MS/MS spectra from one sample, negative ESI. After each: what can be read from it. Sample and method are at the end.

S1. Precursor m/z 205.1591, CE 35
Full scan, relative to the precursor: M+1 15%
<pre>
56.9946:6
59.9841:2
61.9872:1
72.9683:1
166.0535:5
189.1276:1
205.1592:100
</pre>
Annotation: Ion formula probably C14H21O-. This scan alone may not settle the call. Eluted at 7.5 min.

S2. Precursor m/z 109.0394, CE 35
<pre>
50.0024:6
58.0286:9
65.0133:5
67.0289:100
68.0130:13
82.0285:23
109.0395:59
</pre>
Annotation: Neutral losses: HCN to 82.0285, C2H2O to 67.0289. No formula scored well. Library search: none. Eluted at 7.5 min.

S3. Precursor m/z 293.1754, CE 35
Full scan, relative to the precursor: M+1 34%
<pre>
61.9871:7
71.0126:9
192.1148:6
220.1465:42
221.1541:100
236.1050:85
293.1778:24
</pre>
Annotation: The ion is C17H25O4-. This scan alone may not settle the call. Eluted at 7.5 min.

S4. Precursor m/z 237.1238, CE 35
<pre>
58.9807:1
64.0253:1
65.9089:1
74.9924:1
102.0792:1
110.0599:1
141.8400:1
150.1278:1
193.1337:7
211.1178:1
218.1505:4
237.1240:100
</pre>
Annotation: Ion formula probably C12H17N2O3-. This scan alone may not settle the call. Eluted at 7.5 min.

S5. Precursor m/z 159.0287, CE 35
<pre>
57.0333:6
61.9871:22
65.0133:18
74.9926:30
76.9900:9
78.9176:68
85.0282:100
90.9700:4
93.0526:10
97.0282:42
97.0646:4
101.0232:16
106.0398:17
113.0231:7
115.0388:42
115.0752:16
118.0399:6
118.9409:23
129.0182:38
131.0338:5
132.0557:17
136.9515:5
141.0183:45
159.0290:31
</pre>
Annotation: Neutral losses: H2O to 141.0183, CH2O to 129.0182, CO2 to 115.0388, C2H2O3 to 85.0282. No formula scored well. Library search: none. Eluted at 7.6 min.

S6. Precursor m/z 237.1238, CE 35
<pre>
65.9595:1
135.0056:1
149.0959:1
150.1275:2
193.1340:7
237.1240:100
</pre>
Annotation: Ion formula probably C12H17N2O3-. This scan alone may not settle the call. Eluted at 7.7 min.

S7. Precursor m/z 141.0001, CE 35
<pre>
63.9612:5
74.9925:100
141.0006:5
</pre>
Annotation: Reads as inorganic or metal-containing ion. This scan alone may not settle the call. Estimated probability 0.78. The spectrum may be mixed. Eluted at 7.7 min.

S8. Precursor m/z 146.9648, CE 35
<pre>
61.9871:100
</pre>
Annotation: Reads as inorganic or metal-containing ion. This scan alone may not settle the call. Estimated probability 0.78. Eluted at 7.8 min.

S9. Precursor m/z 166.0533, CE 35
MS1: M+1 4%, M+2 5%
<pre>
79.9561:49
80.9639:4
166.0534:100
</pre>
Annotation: Reads as inorganic or metal-containing ion. This scan alone may not settle the call. Estimated probability 0.78. Eluted at 7.8 min.

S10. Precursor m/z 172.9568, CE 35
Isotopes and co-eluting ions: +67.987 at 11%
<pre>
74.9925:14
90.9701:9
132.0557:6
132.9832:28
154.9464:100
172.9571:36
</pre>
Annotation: Neutral losses: H2O to 154.9464. Candidate ion formulas, none certain: C7H3Cl2O- 0.13. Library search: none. Eluted at 7.9 min.

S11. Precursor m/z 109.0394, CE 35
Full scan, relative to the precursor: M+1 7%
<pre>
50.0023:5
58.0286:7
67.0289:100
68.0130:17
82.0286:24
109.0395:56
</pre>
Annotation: Neutral losses: HCN to 82.0286, C2H2O to 67.0289. No formula scored well. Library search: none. Eluted at 7.9 min.

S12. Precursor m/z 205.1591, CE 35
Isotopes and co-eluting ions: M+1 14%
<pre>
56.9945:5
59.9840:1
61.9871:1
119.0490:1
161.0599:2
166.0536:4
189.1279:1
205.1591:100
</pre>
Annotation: Ion formula probably C14H21O-. This scan alone may not settle the call. Eluted at 7.9 min.

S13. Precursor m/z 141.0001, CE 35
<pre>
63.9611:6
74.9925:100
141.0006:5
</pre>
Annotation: Reads as inorganic or metal-containing ion. This scan alone may not settle the call. Estimated probability 0.78. The spectrum may be mixed. Eluted at 7.9 min.

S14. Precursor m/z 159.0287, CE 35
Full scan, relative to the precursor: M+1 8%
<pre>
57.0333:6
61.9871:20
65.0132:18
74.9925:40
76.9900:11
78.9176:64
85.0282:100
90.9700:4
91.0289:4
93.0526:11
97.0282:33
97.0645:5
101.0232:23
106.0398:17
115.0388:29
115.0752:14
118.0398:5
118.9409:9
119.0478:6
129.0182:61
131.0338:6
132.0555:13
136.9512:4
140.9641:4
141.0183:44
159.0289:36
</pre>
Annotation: Neutral losses: H2O to 141.0183, CH2O to 129.0182, CO2 to 115.0388, C2H2O3 to 85.0282. No formula scored well. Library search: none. Eluted at 8.0 min.

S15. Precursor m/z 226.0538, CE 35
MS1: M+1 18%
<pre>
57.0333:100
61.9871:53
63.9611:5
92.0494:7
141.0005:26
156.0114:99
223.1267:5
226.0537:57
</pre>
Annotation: Ion formula probably C10H12NO3S-. Eluted at 8.0 min.

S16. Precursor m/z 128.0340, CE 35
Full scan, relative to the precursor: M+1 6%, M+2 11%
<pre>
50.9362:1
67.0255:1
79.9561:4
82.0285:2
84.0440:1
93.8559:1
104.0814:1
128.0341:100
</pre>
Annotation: Neutral losses: CO2 to 84.0440, CH2O2 to 82.0285. No formula scored well. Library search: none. Eluted at 8.0 min.

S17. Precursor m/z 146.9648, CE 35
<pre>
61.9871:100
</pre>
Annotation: Reads as inorganic or metal-containing ion. This scan alone may not settle the call. Estimated probability 0.78. Eluted at 8.1 min.

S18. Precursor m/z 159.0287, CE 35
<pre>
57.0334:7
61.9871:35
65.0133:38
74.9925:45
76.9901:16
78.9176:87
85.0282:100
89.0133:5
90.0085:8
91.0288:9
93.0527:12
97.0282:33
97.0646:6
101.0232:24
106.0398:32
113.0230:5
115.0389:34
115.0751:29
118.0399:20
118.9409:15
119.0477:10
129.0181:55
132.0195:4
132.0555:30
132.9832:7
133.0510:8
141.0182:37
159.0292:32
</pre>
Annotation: Neutral losses: H2O to 141.0182, CH2O to 129.0181, CO2 to 115.0389, C2H2O3 to 85.0282. No formula scored well. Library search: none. Eluted at 8.1 min.

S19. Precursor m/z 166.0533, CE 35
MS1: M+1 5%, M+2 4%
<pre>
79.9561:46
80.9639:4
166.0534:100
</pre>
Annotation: Reads as inorganic or metal-containing ion. This scan alone may not settle the call. Estimated probability 0.78. Eluted at 8.2 min.

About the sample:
Instrument: Q Exactive
Method: HILIC negative mode DDA
Run type: blank
Project: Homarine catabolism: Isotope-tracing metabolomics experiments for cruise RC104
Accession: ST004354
